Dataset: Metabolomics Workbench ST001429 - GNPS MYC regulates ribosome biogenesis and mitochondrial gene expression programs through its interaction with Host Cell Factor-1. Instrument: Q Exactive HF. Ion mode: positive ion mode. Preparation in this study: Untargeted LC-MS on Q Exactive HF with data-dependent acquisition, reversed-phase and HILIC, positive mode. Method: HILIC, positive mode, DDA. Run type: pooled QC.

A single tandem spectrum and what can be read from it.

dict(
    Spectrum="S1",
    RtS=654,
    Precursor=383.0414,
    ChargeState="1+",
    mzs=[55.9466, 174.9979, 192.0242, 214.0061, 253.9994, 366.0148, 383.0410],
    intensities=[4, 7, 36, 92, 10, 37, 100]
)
Mass differences fit NH3 to 366.0148, C5H7NO3 to 253.9994. No confident formula. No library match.
